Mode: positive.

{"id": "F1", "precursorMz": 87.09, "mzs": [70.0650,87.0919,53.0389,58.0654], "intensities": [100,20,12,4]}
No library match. No formula scored well. Low-mass fragments fit 70.0650 C4H8N+. Often a marker: 70.0650 (proline immonium); isomers are possible. Retention time: 10.5 min.

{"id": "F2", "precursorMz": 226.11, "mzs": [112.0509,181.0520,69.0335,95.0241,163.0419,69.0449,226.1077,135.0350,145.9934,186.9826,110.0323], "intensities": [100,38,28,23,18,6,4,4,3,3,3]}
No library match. No formula scored well. Low-mass fragments fit 69.0449 C3H5N2+. Retention time: 9.0 min.

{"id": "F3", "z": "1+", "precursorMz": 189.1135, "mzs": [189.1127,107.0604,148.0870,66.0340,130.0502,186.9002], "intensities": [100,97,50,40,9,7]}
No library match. No formula scored well. Low-mass fragments fit 148.0870 C8H10N3+, 107.0604 C6H7N2+, 66.0340 C4H4N+. Retention time: 10.2 min.

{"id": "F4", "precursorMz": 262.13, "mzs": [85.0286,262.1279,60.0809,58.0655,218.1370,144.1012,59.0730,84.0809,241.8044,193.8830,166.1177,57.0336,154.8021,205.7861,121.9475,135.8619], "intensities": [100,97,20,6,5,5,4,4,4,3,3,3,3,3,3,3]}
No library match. No formula scored well. Low-mass fragments fit 85.0286 C4H5O2+, 60.0809 C3H10N+, 58.0655 C3H8N+. Often a marker: 85.0286 (the acylcarnitine marker); isomers are possible. Retention time: 10.3 min.

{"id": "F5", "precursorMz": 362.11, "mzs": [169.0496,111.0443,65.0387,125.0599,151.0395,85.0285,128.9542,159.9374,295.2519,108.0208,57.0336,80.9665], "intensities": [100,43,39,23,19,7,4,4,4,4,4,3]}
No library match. No formula scored well. Low-mass fragments fit 169.0496 C8H9O4+, 125.0599 C7H9O2+, 111.0443 C6H7O2+, 85.0285 C4H5O2+, 65.0387 C5H5+. Retention time: 9.4 min.

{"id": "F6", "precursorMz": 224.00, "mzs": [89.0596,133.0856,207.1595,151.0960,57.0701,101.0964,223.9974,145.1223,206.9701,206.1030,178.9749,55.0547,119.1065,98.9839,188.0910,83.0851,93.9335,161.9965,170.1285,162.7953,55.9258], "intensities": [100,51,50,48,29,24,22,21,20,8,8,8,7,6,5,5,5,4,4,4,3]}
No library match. No formula scored well. Retention time: 12.0 min.

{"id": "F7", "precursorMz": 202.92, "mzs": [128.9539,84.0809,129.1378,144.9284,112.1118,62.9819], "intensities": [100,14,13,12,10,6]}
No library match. No formula scored well. Retention time: 14.5 min.

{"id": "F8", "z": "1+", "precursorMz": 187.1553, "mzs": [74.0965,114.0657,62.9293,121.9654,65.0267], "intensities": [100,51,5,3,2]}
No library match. No formula scored well. Low-mass fragments fit 114.0657 C4H8N3O+, 74.0965 C4H12N+. Retention time: 9.1 min.

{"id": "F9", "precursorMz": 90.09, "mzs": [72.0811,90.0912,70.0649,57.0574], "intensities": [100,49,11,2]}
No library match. No formula scored well. Low-mass fragments fit 72.0811 C4H10N+. Retention time: 10.9 min.

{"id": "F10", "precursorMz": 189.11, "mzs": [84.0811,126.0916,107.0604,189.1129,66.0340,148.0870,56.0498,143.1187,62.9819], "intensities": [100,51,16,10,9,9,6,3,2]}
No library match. No formula scored well. Low-mass fragments fit 107.0604 C6H7N2+, 84.0811 C5H10N+, 66.0340 C4H4N+, 56.0498 C3H6N+. Often a marker: 84.0811 (lysine or pipecolate immonium); isomers are possible. Retention time: 10.9 min.

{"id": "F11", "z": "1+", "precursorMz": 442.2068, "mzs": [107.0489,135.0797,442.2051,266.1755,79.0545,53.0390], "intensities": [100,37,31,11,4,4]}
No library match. No formula scored well. Low-mass fragments fit 107.0489 C7H7O+. Retention time: 9.9 min.

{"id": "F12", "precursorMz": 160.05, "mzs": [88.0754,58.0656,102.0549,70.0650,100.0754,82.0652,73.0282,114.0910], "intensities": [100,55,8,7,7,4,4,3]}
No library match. No formula scored well. Retention time: 10.5 min.

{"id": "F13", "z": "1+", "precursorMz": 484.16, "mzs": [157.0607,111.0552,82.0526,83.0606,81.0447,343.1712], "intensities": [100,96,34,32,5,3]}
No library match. No formula scored well. Low-mass fragments fit 157.0607 C6H9N2O3+, 111.0552 C5H7N2O+, 83.0606 C4H7N2+. Retention time: 10.2 min.

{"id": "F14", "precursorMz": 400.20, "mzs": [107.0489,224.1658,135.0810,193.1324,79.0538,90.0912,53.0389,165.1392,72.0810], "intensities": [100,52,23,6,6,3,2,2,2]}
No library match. No formula scored well. Low-mass fragments fit 135.0810 C9H11O+, 107.0489 C7H7O+, 79.0538 C6H7+. Retention time: 10.3 min.

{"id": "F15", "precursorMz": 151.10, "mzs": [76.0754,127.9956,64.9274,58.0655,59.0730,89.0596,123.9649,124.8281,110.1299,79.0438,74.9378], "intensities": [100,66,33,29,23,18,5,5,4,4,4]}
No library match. No formula scored well. Low-mass fragments fit 58.0655 C3H8N+. Retention time: 9.5 min.

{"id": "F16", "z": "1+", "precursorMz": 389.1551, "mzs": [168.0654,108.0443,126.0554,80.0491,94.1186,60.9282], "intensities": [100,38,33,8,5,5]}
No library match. No formula scored well. Low-mass fragments fit 168.0654 C8H10NO3+, 126.0554 C6H8NO2+, 108.0443 C6H6NO+, 80.0491 C5H6N+. Retention time: 10.9 min.

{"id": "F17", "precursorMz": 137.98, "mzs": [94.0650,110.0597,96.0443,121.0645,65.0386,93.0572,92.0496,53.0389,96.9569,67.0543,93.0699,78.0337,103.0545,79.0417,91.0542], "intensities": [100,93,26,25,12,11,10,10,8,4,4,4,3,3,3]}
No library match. No formula scored well. Retention time: 10.5 min.

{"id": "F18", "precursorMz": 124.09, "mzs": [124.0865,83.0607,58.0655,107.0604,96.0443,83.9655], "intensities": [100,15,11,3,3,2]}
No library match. No formula scored well. Retention time: 9.4 min.

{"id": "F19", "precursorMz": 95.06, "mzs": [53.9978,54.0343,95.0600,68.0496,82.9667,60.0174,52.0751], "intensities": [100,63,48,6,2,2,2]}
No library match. No formula scored well. Low-mass fragments fit 68.0496 C4H6N+, 54.0343 C3H4N+. Retention time: 10.1 min.

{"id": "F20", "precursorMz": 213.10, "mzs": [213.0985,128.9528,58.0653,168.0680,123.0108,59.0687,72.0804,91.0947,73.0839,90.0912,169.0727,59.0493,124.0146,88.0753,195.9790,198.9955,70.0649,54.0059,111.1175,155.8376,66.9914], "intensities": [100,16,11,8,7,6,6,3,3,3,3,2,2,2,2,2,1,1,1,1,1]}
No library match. No formula scored well. Low-mass fragments fit 90.0912 C4H12NO+, 88.0753 C4H10NO+, 72.0804 C4H10N+, 70.0649 C4H8N+, 59.0493 C3H7O+, 58.0653 C3H8N+. Retention time: 12.2 min.

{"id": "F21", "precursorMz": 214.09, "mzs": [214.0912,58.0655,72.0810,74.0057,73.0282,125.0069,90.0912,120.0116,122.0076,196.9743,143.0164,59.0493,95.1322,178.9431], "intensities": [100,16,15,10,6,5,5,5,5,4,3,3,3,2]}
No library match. No formula scored well. Low-mass fragments fit 90.0912 C4H12NO+, 73.0282 C3H5O2+, 72.0810 C4H10N+, 59.0493 C3H7O+, 58.0655 C3H8N+. Retention time: 12.2 min.

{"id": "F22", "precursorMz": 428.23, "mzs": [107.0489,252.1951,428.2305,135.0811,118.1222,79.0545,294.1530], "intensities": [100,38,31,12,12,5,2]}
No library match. No formula scored well. Low-mass fragments fit 135.0811 C9H11O+, 118.1222 C6H16NO+, 107.0489 C7H7O+. Retention time: 9.6 min.

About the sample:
Organism: Homo sapiens
Instrument: Q Exactive
This injection: extract: chloroform/methanol/water (1:3:1); clinical group: resistant hypertension patients; smoking: ExSmoker; method: pHILIC, Q Exactive, positive mode MS/MS; material: urine
Data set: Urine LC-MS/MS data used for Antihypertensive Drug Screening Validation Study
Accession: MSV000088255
